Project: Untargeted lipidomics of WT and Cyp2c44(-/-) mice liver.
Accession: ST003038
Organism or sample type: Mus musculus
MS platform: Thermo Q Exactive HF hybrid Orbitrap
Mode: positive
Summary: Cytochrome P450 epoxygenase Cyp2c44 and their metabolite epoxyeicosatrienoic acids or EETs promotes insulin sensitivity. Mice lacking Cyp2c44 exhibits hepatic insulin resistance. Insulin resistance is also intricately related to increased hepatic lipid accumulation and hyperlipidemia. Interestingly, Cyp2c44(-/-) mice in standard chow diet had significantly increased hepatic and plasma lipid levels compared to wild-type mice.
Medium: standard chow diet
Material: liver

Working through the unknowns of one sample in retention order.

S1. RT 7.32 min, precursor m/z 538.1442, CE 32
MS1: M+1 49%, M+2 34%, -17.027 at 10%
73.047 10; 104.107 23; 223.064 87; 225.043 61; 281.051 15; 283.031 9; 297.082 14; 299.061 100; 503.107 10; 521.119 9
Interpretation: Losses from the precursor: H2O + NH3 to 503.107. By mass alone: 104.107 C5H14NO+. Often a marker: 104.107 (choline); isomers are possible.

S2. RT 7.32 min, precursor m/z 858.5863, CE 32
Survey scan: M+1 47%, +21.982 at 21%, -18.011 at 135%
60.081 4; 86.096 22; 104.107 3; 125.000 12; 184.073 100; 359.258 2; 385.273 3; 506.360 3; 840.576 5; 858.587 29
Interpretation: C46H85NO11P+; most likely C46H84NO11P as [M+H]+. No structure assigned. Likely class: Glycerophospholipids. Confidence 0.79.
Fragment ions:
60.081 = C3H10N+
86.096 = C5H12N+
125.000 = C2H6O4P+
184.073 = C5H15NO4P+
840.576 = C46H83NO10P+ (H2O lost)
858.587 = C46H85NO11P+ (precursor)
Chance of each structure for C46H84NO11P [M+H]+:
CCC=CCC(C=CC1C2CC(OO2)C1CC=CCCCC(=O)OC(COCCCCCCCCCCCCCCCCCC)COP(=O)([O-])OCC[N+](C)(C)C)OO, p=5%
CCCCCCCCCCCCCCCCCC(=O)OCC(COP(=O)([O-])OCC[N+](C)(C)C)OC(=O)CCCC=CCC1C(O)CC(=O)C1C=CC(O)CCCCC, p=4%
not listed, p=91%

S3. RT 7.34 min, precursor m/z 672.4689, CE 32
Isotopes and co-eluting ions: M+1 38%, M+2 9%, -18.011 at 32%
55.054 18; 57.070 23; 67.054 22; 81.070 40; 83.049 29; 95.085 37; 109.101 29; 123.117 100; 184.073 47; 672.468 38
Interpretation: By mass alone: 109.101 C8H13+, 95.085 C7H11+, 81.070 C6H9+, 67.054 C5H7+, 57.070 C4H9+, 55.054 C4H7+.

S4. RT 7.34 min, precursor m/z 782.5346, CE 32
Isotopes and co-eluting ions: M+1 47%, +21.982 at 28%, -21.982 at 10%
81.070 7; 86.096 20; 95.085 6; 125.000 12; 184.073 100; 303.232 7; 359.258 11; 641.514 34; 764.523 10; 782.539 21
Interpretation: Ion formula probably C43H77NO9P+. Likely class: Glycerophospholipids. This scan alone may not settle the call. Confidence 0.84.
Fragment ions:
81.070 = C6H9+
86.096 = C5H12N+
95.085 = C7H11+
125.000 = C2H6O4P+
184.073 = C5H15NO4P+
303.232 = C20H31O2+
359.258 = C23H35O3+
641.514 = C41H69O5+ (C2H8NO4P lost)
764.523 = C43H75NO8P+ (H2O lost)
782.539 = C43H77NO9P+ (precursor)

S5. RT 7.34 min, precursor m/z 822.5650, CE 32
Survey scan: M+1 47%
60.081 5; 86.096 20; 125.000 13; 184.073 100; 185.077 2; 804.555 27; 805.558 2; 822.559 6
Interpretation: C46H81NO9P+; most likely C46H80NO9P as [M+H]+. No structure assigned. Likely class: Glycerophospholipids. Confidence 0.90.
Fragment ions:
60.081 = C3H10N+
86.096 = C5H12N+
125.000 = C2H6O4P+
184.073 = C5H15NO4P+
804.555 = C46H79NO8P+ (H2O lost)
822.559 = C46H81NO9P+ (precursor)

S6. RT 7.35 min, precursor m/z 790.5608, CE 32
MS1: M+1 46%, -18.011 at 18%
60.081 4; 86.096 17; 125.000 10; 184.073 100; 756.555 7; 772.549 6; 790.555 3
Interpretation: Tentatively the lipid PC 34:2;O2 (C42H80NO10P, [M+H]+). Confidence 0.64.
Fragment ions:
86.096 = C5H12N+
125.000 = C2H6O4P+
184.073 = C5H15NO4P+
772.549 = C42H79NO9P+ (H2O lost)
790.555 = C42H81NO10P+ (precursor)

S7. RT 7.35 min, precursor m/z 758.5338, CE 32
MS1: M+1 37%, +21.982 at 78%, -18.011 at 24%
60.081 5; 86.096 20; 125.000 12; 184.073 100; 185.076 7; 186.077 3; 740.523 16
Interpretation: Ion formula probably C41H77NO9P+. Confidence 0.68.
Fragment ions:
60.081 = C3H10N+
86.096 = C5H12N+
125.000 = C2H6O4P+
184.073 = C5H15NO4P+
740.523 = C41H75NO8P+ (H2O lost)

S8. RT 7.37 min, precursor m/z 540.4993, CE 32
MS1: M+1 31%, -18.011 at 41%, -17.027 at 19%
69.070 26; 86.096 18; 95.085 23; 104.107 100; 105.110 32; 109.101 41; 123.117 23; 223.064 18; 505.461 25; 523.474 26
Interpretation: Ion formula probably C33H66NO4+. Confidence 0.55.
Fragment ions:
69.070 = C5H9+
86.096 = C5H12N+
95.085 = C7H11+
104.107 = C5H14NO+
109.101 = C8H13+
505.461 = C33H61O3+ (H2O + NH3 lost)
523.474 = C33H63O4+ (NH3 lost)

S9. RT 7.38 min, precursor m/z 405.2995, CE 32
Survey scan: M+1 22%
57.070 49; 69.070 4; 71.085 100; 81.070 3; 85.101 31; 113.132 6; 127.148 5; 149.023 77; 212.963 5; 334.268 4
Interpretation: C25H41O4+; most likely C25H40O4 as [M+H]+. No structure assigned. Likely class: Benzene and substituted derivatives. Confidence 0.95.
Fragment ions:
57.070 = C4H9+
71.085 = C5H11+
85.101 = C6H13+
113.132 = C8H17+
127.148 = C9H19+
149.023 = C8H5O3+
Chance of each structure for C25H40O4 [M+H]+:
1-O-heptyl 2-O-(8-methylnonyl) benzene-1,2-dicarboxylate, CCCCCCCOC(=O)c1ccccc1C(=O)OCCCCCCCC(C)C, p=20%
CC(C)CCCCCCCOC(=O)c1ccccc1C(=O)OCCCCC(C)C (in silico), p=10%
CC(C)CCCCCCOC(=O)c1ccccc1C(=O)OCCCCCC(C)C, p=5%
CCCCCCCCCCOC(=O)c1ccccc1C(=O)OC(C(C)C)C(C)C, p=4%
not listed, p=61%

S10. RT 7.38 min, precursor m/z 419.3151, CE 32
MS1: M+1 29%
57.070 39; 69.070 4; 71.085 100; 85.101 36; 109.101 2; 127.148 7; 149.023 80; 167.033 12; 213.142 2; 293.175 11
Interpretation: C26H43O4+; most likely C26H42O4 as [M+H]+. No structure assigned. Likely class: Benzene and substituted derivatives. Confidence 0.96.
Fragment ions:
57.070 = C4H9+
71.085 = C5H11+
85.101 = C6H13+
127.148 = C9H19+
149.023 = C8H5O3+
167.033 = C8H7O4+
293.175 = C17H25O4+ (C9H18 lost)
Chance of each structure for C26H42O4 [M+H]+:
Diisononyl phthalate, CC(C)CCCCCCOC(=O)c1ccccc1C(=O)OCCCCCCC(C)C, p=30%
Bis(3,5,5-trimethylhexyl) phthalate, CC(CCOC(=O)c1ccccc1C(=O)OCCC(C)CC(C)(C)C)CC(C)(C)C, p=5%
bis(2,4-dimethylheptyl) benzene-1,2-dicarboxylate, CCCC(C)CC(C)COC(=O)c1ccccc1C(=O)OCC(C)CC(C)CCC, p=3%
not listed, p=62%

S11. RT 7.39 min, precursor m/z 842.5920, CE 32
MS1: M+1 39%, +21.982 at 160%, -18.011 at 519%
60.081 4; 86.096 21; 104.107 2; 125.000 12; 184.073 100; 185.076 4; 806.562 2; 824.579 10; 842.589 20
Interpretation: Tentatively the lipid PC 38:4;O2 (C46H84NO10P, [M+H]+). Confidence 0.68.
Fragment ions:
60.081 = C3H10N+
86.096 = C5H12N+
125.000 = C2H6O4P+
184.073 = C5H15NO4P+
824.579 = C46H83NO9P+ (H2O lost)
842.589 = C46H85NO10P+ (precursor)

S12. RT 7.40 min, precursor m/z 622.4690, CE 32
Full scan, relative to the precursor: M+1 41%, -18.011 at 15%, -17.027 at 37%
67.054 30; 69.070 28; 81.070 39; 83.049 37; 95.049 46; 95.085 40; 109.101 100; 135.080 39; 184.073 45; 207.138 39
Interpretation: By mass alone: 109.101 C8H13+, 95.085 C7H11+, 81.070 C6H9+, 69.070 C5H9+, 67.054 C5H7+.

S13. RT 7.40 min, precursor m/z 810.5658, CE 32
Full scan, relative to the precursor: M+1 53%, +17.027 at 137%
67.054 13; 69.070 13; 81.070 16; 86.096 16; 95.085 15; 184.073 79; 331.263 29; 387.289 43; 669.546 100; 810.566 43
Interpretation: Ion formula probably C45H81NO9P+. Likely class: Glycerophospholipids. Confidence 0.74.
Fragment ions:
67.054 = C5H7+
69.070 = C5H9+
81.070 = C6H9+
86.096 = C5H12N+
95.085 = C7H11+
184.073 = C5H15NO4P+
331.263 = C22H35O2+
387.289 = C25H39O3+
669.546 = C43H73O5+ (C2H8NO4P lost)
810.566 = C45H81NO9P+ (precursor)

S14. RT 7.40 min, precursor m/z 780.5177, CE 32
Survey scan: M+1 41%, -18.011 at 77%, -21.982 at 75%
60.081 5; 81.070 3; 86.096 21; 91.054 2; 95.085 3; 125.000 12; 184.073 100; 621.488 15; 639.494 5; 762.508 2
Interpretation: The ion is C43H75NO9P+. Likely class: Glycerophospholipids. This scan alone may not settle the call. Confidence 0.93.
Fragment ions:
60.081 = C3H10N+
86.096 = C5H12N+
125.000 = C2H6O4P+
184.073 = C5H15NO4P+

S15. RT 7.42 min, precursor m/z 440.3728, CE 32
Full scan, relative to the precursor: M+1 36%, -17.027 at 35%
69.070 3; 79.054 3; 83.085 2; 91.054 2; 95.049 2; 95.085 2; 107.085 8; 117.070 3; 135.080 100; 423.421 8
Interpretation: Ion formula probably C26H50NO4+. Confidence 0.59.
Fragment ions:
107.085 = C8H11+
135.080 = C9H11O+

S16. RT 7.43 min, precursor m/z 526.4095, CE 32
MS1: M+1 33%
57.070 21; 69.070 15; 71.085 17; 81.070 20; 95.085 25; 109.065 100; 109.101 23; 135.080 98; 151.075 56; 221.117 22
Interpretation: C30H56NO6+; most likely C30H52O6 as [M+NH4]+. No structure assigned. Confidence 0.77.
Fragment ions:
57.070 = C4H9+
69.070 = C5H9+
71.085 = C5H11+
81.070 = C6H9+
95.085 = C7H11+
109.065 = C7H9O+
109.101 = C8H13+
135.080 = C9H11O+
151.075 = C9H11O2+
221.117 = C13H17O3+

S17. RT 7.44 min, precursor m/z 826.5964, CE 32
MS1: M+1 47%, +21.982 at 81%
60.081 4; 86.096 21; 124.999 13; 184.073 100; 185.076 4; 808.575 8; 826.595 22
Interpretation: C46H85NO9P+; most likely C46H84NO9P as [M+H]+. No structure assigned. Confidence 0.87.
Fragment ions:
60.081 = C3H10N+
86.096 = C5H12N+
124.999 = C2H6O4P+
184.073 = C5H15NO4P+
826.595 = C46H85NO9P+ (precursor)

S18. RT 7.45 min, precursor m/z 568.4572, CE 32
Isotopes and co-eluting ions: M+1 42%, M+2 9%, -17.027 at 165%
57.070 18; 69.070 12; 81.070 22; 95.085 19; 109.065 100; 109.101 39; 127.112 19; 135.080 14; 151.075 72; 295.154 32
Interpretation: Ion formula probably C33H62NO6+.
Fragment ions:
57.070 = C4H9+
69.070 = C5H9+
81.070 = C6H9+
95.085 = C7H11+
109.065 = C7H9O+
109.101 = C8H13+
127.112 = C8H15O+
135.080 = C9H11O+
151.075 = C9H11O2+
295.154 = C16H23O5+

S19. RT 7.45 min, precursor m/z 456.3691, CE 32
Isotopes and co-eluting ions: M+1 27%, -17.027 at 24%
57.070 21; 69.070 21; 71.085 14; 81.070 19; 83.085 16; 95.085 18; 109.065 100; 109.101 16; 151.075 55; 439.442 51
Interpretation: C26H50NO5+; most likely C26H46O5 as [M+NH4]+. No structure assigned. Confidence 0.80.
Fragment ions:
57.070 = C4H9+
69.070 = C5H9+
71.085 = C5H11+
81.070 = C6H9+
83.085 = C6H11+
95.085 = C7H11+
109.065 = C7H9O+
109.101 = C8H13+
151.075 = C9H11O2+

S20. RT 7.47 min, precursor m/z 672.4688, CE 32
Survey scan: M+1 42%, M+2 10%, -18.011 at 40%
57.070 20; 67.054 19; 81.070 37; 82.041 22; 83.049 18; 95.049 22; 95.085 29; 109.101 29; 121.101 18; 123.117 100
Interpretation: By mass alone: 109.101 C8H13+, 95.085 C7H11+, 81.070 C6H9+, 67.054 C5H7+, 57.070 C4H9+. Candidate ion formulas, none certain: C36H66NO10+, score 0.35.

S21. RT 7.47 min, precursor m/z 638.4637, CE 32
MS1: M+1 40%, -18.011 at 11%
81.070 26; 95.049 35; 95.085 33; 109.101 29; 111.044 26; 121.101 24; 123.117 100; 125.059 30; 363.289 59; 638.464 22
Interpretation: C36H64NO8+; most likely C36H60O8 as [M+NH4]+. No structure assigned. Confidence 0.83.
Fragment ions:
81.070 = C6H9+
95.049 = C6H7O+
95.085 = C7H11+
109.101 = C8H13+
111.044 = C6H7O2+
125.059 = C7H9O2+
363.289 = C23H39O3+
638.464 = C36H64NO8+ (precursor)

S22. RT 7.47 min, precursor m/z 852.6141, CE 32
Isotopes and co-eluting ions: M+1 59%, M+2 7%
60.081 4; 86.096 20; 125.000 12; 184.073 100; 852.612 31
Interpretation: Probably PC 40:5;O, C48H86NO9P, as [M+H]+. Confidence 0.74.
Fragment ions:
86.096 = C5H12N+
125.000 = C2H6O4P+
184.073 = C5H15NO4P+
852.612 = C48H87NO9P+ (precursor)

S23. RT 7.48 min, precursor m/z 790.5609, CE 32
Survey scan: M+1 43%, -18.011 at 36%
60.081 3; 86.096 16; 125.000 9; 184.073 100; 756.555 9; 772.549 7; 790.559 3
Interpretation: Tentatively the lipid PC 34:2;O2 (C42H80NO10P, [M+H]+). Confidence 0.63.
Fragment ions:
86.096 = C5H12N+
125.000 = C2H6O4P+
184.073 = C5H15NO4P+
772.549 = C42H79NO9P+ (H2O lost)
790.559 = C42H81NO10P+ (precursor)

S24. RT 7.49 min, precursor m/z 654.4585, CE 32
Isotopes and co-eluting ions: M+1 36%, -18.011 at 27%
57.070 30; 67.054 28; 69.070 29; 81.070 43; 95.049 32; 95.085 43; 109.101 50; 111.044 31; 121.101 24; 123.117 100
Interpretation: Ion formula probably C36H64NO9+. Confidence 0.53.
Fragment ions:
57.070 = C4H9+
67.054 = C5H7+
69.070 = C5H9+
81.070 = C6H9+
95.049 = C6H7O+
95.085 = C7H11+
109.101 = C8H13+
111.044 = C6H7O2+

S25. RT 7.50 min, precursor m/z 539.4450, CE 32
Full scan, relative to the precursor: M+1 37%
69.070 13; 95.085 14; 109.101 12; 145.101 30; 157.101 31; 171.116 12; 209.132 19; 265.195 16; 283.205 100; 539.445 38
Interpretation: Ion formula probably C36H59O3+. Confidence 0.59.
Fragment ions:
69.070 = C5H9+
95.085 = C7H11+
109.101 = C8H13+
145.101 = C11H13+
157.101 = C12H13+
171.116 = C13H15+
209.132 = C16H17+
265.195 = C20H25+
283.205 = C20H27O+
539.445 = C36H59O3+ (precursor)

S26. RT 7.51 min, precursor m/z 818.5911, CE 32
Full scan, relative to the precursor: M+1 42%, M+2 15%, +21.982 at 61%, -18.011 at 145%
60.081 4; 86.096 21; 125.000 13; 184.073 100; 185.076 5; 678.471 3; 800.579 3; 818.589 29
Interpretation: Tentatively the lipid PC 36:2;O2 (C44H84NO10P, [M+H]+). Confidence 0.68.
Fragment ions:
60.081 = C3H10N+
86.096 = C5H12N+
125.000 = C2H6O4P+
184.073 = C5H15NO4P+
818.589 = C44H85NO10P+ (precursor)

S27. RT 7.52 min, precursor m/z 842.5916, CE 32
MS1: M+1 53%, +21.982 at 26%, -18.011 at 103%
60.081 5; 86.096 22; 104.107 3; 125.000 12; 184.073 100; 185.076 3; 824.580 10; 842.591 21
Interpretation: Tentatively the lipid PC 38:4;O2 (C46H84NO10P, [M+H]+). Confidence 0.68.
Fragment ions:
60.081 = C3H10N+
86.096 = C5H12N+
125.000 = C2H6O4P+
184.073 = C5H15NO4P+
824.580 = C46H83NO9P+ (H2O lost)
842.591 = C46H85NO10P+ (precursor)

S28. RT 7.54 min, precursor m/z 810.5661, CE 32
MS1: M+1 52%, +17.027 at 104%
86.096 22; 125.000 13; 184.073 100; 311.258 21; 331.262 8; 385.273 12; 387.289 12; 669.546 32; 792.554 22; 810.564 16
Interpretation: Ion formula probably C45H81NO9P+. Likely class: Glycerophospholipids. This scan alone may not settle the call. Confidence 0.72.
Fragment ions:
86.096 = C5H12N+
125.000 = C2H6O4P+
184.073 = C5H15NO4P+
311.258 = C19H35O3+
331.262 = C22H35O2+
387.289 = C25H39O3+
669.546 = C43H73O5+ (C2H8NO4P lost)
792.554 = C45H79NO8P+ (H2O lost)
810.564 = C45H81NO9P+ (precursor)

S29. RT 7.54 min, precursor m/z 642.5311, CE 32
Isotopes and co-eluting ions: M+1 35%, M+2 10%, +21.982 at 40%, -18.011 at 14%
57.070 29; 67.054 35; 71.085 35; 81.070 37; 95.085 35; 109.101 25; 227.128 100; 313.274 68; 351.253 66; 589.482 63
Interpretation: C37H72NO7+; most likely C37H68O7 as [M+NH4]+. No structure assigned. Confidence 0.80.
Fragment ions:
57.070 = C4H9+
67.054 = C5H7+
71.085 = C5H11+
81.070 = C6H9+
95.085 = C7H11+
109.101 = C8H13+
227.128 = C12H19O4+
313.274 = C19H37O3+
351.253 = C21H35O4+
589.482 = C37H65O5+ (2 H2O + NH3 lost)

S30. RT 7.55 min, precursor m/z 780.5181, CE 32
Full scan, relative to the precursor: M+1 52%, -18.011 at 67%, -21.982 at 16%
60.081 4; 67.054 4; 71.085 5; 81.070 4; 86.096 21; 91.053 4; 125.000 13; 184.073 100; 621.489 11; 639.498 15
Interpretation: Ion formula probably C43H75NO9P+. Another ion of the same compound would help confirm this. Confidence 0.81.
Fragment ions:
60.081 = C3H10N+
71.085 = C5H11+
86.096 = C5H12N+
125.000 = C2H6O4P+
184.073 = C5H15NO4P+
639.498 = C41H67O5+ (C2H8NO4P lost)

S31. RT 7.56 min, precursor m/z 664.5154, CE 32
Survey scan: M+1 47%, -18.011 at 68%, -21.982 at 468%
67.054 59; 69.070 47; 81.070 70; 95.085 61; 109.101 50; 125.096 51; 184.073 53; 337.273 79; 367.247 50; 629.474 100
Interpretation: Losses from the precursor: H2O + NH3 to 629.474. By mass alone: 109.101 C8H13+, 95.085 C7H11+, 81.070 C6H9+, 69.070 C5H9+, 67.054 C5H7+.

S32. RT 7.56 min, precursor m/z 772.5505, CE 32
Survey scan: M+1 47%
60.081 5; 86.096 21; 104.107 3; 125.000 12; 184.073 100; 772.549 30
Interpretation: Probably PC 34:3;O, C42H78NO9P, as [M+H]+. Confidence 0.87.
Fragment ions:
60.081 = C3H10N+
86.096 = C5H12N+
125.000 = C2H6O4P+
184.073 = C5H15NO4P+
772.549 = C42H79NO9P+ (precursor)

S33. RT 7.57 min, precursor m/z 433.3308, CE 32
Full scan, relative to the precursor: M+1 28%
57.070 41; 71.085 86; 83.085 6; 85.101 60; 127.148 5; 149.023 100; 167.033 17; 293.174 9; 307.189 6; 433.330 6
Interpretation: C27H45O4+; most likely C27H44O4 as [M+H]+. No structure assigned. Likely class: Benzene and substituted derivatives. Confidence 0.89.
Fragment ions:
57.070 = C4H9+
71.085 = C5H11+
83.085 = C6H11+
85.101 = C6H13+
127.148 = C9H19+
149.023 = C8H5O3+
167.033 = C8H7O4+
293.174 = C17H25O4+ (C10H20 lost)
307.189 = C18H27O4+ (C9H18 lost)
433.330 = C27H45O4+ (precursor)
Chance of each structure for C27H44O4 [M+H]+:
CC(C)CCCCCCCOC(=O)c1ccccc1C(=O)OCCCCCCC(C)C, p=14%
2-O-decyl 1-O-nonyl benzene-1,2-dicarboxylate, CCCCCCCCCCOC(=O)c1ccccc1C(=O)OCCCCCCCCC, p=9%
not listed, p=77%

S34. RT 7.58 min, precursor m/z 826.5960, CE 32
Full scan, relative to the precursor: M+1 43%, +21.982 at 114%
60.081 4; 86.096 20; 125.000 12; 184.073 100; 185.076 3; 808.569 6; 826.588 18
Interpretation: C46H85NO9P+; most likely C46H84NO9P as [M+H]+. No structure assigned. Likely class: Glycerophospholipids. Confidence 0.87.
Fragment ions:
60.081 = C3H10N+
86.096 = C5H12N+
125.000 = C2H6O4P+
184.073 = C5H15NO4P+
826.588 = C46H85NO9P+ (precursor)
